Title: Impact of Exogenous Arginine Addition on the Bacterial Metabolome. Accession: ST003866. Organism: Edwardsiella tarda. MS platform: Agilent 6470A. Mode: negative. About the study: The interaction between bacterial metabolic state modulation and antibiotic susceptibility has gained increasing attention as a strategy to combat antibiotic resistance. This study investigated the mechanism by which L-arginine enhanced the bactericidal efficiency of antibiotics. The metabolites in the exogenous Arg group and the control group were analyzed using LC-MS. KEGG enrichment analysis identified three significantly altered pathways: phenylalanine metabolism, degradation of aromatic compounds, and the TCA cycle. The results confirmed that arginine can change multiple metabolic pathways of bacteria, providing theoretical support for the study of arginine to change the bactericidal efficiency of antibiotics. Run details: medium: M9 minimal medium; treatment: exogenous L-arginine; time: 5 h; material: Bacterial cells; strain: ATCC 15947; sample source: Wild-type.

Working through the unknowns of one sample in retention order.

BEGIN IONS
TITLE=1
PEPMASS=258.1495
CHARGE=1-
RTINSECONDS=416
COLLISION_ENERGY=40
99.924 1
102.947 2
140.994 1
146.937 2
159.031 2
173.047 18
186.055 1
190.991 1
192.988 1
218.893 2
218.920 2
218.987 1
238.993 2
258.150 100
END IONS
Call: [M-H]- of C16H21NO2; a weak lead is 2-heptyl-3-hydroxy-4(1H)-Quinolone, CCCCCCCc1nc2ccccc2c(O)c1O or something close to it. Class: Quinolines and derivatives. Estimated probability 0.57.
Candidates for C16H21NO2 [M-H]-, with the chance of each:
- 2-heptyl-3-hydroxy-4(1H)-Quinolone, CCCCCCCc1nc2ccccc2c(O)c1O (0.18)
- 2-heptyl-1-oxidoquinolin-1-ium-3-ol, CCCCCCCc1c(O)cc2ccccc2[n+]1[O-] (0.07)
- other (0.75)
Assigned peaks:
- 186.055 C11H8NO2-
- 258.150 precursor

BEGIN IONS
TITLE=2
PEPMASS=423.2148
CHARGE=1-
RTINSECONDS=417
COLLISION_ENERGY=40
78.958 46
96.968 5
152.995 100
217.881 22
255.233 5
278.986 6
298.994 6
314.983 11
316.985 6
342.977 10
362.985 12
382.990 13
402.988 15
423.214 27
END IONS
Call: A weak lead: PA 16:0, C19H37O8P, [M-H]-. Estimated probability 0.59. The spectrum may be mixed.
Assigned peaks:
- 78.958 O3P-
- 96.968 H2O4P-
- 152.995 C3H6O5P-
- 255.233 C16H31O2-
- 423.214 precursor

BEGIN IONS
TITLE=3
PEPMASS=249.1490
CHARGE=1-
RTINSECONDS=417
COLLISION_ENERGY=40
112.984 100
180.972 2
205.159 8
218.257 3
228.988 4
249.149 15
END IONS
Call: Ion formula probably C15H21O3-. Another ion of the same compound would help confirm this. Some main peaks are unassigned, so the spectrum may be mixed. The spectrum may be mixed.

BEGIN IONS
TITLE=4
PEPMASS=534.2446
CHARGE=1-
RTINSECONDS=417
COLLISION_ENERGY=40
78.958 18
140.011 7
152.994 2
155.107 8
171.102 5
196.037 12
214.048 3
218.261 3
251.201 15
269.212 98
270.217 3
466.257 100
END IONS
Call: Probably PE 16:0, C21H42NO8P, as [M-H+HCOONa]-. Another ion of the same compound would help confirm this. Estimated probability 0.82.
Assigned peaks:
- 78.958 O3P-
- 155.107 C9H15O2-
- 171.102 C9H15O3-
- 251.201 C16H27O2-
- 269.212 C16H29O3-
- 466.257 C21H41NO8P-

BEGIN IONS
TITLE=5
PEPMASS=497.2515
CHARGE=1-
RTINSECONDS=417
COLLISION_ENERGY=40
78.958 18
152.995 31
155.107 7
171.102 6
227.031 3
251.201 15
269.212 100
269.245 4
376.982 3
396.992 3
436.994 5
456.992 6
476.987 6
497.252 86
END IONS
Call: Ion formula probably C22H42O10P-.
Assigned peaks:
- 78.958 O3P-
- 152.995 C3H6O5P-
- 155.107 C9H15O2-
- 171.102 C9H15O3-
- 251.201 C16H27O2-
- 269.212 C16H29O3-
- 497.252 precursor

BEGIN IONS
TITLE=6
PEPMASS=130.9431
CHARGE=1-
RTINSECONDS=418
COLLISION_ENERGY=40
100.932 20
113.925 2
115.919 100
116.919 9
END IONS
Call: Likely inorganic or metal-containing ion. Estimated probability 0.80.

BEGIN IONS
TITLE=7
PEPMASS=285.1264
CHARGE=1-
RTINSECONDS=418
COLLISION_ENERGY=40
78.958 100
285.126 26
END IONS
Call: C14H22O4P-; most likely C14H23O4P as [M-H]-. No structure assigned. Class: Organic phosphoric acids and derivatives. This scan alone may not settle the call. Estimated probability 0.71.
Candidates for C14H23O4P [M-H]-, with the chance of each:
- (4-octylphenyl) dihydrogen phosphate, CCCCCCCCc1ccc(OP(=O)(O)O)cc1 (0.07)
- (2,4-ditert-butylphenyl) dihydrogen phosphate, CC(C)(C)c1ccc(OP(=O)(O)O)c(C(C)(C)C)c1 (0.05)
- other (0.88)
Assigned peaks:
- 78.958 O3P-
- 285.126 precursor

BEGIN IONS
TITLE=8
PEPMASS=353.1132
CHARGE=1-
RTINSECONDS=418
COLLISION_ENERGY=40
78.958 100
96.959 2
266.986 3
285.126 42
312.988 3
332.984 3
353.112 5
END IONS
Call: C15H23NaO6P-; most likely C14H23O4P as [M-H+HCOONa]-. No structure assigned. Class: Organic phosphoric acids and derivatives. Another ion of the same compound would help confirm this. Estimated probability 0.71.
Assigned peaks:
- 78.958 O3P-
- 285.126 C14H22O4P-
- 353.112 precursor

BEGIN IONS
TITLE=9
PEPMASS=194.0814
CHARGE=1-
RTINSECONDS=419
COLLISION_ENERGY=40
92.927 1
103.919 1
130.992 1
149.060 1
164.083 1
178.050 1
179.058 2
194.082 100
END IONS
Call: C10H12NO3-; most likely C10H13NO3 as [M-H]-. No structure assigned.

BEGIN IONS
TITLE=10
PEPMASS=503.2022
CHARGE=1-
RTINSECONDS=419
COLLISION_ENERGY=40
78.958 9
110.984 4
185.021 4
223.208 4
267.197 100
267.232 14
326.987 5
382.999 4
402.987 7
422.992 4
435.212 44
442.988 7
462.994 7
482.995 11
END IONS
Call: Ranked ion formulas (unconfirmed): C23H36O10P-, score 0.40. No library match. The spectrum may be mixed.

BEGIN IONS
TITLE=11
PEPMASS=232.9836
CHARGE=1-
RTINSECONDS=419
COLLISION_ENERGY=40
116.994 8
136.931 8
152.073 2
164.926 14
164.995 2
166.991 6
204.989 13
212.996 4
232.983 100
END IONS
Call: Ion formula probably C7F7O-.

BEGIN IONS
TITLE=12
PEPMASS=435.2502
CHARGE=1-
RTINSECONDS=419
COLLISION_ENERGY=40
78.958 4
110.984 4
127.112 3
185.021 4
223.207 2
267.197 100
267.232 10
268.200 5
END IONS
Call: C21H40O7P-; most likely C21H41O7P as [M-H]-. No structure assigned. Estimated probability 0.79. The spectrum may be mixed.
Candidates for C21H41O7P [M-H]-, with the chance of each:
- CCCCCCCC=CCCCCCCCC(=O)OCC(O)COP(=O)(O)OC (in silico) (0.12)
- CCCCCCC1CC1CCCCCCCC(=O)OCC(O)COP(=O)(O)OC (in silico) (0.03)
- other (0.85)
Assigned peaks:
- 78.958 O3P-
- 110.984 CH4O4P-
- 185.021 C4H10O6P-
- 267.197 C16H27O3-
- 267.232 C17H31O2-

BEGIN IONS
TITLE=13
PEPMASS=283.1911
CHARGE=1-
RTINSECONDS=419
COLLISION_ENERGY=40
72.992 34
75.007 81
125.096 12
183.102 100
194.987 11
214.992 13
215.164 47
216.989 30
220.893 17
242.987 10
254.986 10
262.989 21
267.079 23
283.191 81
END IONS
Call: C16H27O4-; most likely C16H28O4 as [M-H]-. No structure assigned. Estimated probability 0.83. The spectrum may be mixed.
Assigned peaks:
- 72.992 C2HO3-
- 75.007 C2H3O3-
- 125.096 C8H13O-
- 183.102 C10H15O3-
- 215.164 C12H23O3-
- 283.191 precursor

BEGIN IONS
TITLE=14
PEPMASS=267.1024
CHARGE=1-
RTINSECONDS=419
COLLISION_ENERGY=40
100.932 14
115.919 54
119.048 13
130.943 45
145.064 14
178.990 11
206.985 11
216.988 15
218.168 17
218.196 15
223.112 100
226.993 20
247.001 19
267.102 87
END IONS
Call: C17H15O3-; most likely C17H16O3 as [M-H]-. No structure assigned. The spectrum may be mixed.

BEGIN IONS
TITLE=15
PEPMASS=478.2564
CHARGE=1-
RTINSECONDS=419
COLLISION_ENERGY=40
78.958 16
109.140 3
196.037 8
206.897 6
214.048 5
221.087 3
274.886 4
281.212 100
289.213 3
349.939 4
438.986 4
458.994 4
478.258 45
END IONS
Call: Probably PE 17:1, C22H42NO8P, as [M-H]-. Estimated probability 0.87. The spectrum may be mixed.
Assigned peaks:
- 78.958 O3P-
- 196.037 C5H11NO5P-
- 281.212 C17H29O3-
- 478.258 precursor

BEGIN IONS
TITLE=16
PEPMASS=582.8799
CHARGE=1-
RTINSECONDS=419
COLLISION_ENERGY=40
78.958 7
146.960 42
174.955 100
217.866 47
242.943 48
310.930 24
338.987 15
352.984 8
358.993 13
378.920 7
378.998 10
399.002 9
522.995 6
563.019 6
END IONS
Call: Likely inorganic or metal-containing ion. This scan alone may not settle the call. Estimated probability 0.78. The spectrum may be mixed.

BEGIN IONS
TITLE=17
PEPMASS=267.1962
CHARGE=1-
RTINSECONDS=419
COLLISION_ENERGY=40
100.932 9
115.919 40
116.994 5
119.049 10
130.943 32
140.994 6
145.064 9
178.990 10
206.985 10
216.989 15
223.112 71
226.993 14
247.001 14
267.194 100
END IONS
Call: Ion formula probably C16H27O3-. Another ion of the same compound would help confirm this. The spectrum may be mixed.

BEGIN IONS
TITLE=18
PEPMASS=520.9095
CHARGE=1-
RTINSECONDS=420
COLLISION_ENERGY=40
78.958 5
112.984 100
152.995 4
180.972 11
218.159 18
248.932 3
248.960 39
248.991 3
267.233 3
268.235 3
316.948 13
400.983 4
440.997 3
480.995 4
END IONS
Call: Likely inorganic or metal-containing ion. Estimated probability 0.80.

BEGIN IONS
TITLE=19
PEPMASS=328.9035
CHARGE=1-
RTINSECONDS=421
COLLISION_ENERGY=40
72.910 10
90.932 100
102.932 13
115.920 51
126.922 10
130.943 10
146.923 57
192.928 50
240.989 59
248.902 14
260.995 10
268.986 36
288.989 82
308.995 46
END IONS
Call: Likely inorganic or metal-containing ion. Estimated probability 0.80. The spectrum may be mixed.

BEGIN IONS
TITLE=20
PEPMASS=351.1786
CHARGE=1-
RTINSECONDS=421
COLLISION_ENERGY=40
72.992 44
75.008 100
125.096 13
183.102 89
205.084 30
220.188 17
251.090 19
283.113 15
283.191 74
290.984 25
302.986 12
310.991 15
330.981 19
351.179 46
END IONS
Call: Ion formula probably C17H28NaO6-. Another ion of the same compound would help confirm this. Estimated probability 0.73.
Assigned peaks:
- 72.992 C2HO3-
- 75.008 C2H3O3-
- 125.096 C8H13O-
- 183.102 C10H15O3-
- 205.084 C10H14NaO3-
- 251.090 C11H16NaO5-
- 283.113 C12H20NaO6-
- 283.191 C16H27O4-
- 351.179 precursor

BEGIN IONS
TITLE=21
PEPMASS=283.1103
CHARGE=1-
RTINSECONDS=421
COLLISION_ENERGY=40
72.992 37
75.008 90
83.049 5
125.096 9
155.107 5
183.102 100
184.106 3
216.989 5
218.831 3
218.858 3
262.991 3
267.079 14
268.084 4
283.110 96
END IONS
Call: Ion formula probably C14H20O4P-. Another ion of the same compound would help confirm this. The spectrum may be mixed.

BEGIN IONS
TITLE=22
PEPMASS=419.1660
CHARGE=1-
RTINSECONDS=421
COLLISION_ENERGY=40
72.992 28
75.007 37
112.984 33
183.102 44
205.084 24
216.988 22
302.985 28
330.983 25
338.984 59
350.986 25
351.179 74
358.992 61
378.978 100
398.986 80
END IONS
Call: Formula: undetermined. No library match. The spectrum may be mixed.

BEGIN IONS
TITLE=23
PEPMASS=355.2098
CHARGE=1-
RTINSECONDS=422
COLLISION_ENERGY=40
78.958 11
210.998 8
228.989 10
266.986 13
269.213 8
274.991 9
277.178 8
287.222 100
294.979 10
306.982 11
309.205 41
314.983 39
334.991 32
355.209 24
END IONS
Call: Ion formula probably C17H32NaO6-. Another ion of the same compound would help confirm this. Estimated probability 0.89. The spectrum may be mixed.
Assigned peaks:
- 269.213 C16H29O3-
- 287.222 C16H31O4-
- 309.205 C16H30NaO4-
- 355.209 precursor

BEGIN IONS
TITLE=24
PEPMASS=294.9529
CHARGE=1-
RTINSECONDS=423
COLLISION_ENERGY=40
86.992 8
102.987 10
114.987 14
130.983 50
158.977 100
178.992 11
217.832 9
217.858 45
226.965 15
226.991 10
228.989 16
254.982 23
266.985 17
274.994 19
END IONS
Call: Likely inorganic or metal-containing ion. This scan alone may not settle the call. Estimated probability 0.78. The spectrum may be mixed.

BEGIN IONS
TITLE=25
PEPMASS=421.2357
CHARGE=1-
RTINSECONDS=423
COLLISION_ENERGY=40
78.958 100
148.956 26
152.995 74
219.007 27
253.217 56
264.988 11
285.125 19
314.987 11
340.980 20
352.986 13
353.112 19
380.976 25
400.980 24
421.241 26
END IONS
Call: Probably LPA 17:1, C20H39O7P, as [M-H]-. Estimated probability 0.77. The spectrum may be mixed.
Assigned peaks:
- 78.958 O3P-
- 152.995 C3H6O5P-
- 253.217 C16H29O2-

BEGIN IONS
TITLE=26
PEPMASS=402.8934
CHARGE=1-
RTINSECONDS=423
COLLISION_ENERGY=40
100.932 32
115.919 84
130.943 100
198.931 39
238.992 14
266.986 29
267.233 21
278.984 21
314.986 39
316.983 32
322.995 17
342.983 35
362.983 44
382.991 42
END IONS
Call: Likely inorganic or metal-containing ion. Estimated probability 0.80. The spectrum may be mixed.

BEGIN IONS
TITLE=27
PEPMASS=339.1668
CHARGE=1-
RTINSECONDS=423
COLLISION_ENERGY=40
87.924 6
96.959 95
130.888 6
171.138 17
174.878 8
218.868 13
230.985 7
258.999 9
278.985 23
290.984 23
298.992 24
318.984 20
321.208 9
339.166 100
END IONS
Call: C15H31O4S2-; most likely C15H32O4S2 as [M-H]-. No structure assigned. This scan alone may not settle the call. Estimated probability 0.75. The spectrum may be mixed.
Candidates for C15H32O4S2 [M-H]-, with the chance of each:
- CCCCCCCCCCCCSCCCOS(=O)(=O)O (in silico) (0.14)
- other (0.86)
Assigned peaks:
- 96.959 HO4S-
- 171.138 C10H19O2-
- 339.166 precursor

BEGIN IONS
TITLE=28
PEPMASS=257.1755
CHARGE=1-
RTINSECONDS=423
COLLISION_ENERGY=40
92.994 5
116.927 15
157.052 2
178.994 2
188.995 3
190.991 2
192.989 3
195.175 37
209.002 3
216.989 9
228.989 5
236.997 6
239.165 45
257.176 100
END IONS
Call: [M-H]- of C14H26O4; a weak lead is Tetradecanedioic acid, O=C(O)CCCCCCCCCCCCC(=O)O or something close to it. Class: Fatty Acyls. Estimated probability 0.51.
Candidates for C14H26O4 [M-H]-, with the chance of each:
- Tetradecanedioic acid, O=C(O)CCCCCCCCCCCCC(=O)O (0.51)
- 3,7-dimethyldodecanedioic acid, CC(CCCCC(=O)O)CCCC(C)CC(=O)O (0.05)
- other (0.44)
Assigned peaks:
- 195.175 C13H23O-
- 239.165 C14H23O3-
- 257.176 precursor

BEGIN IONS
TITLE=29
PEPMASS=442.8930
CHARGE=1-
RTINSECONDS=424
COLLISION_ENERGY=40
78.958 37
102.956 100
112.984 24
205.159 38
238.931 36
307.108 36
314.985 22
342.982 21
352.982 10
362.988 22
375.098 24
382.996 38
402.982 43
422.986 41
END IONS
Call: Likely inorganic or metal-containing ion. Estimated probability 0.80. The spectrum may be mixed.
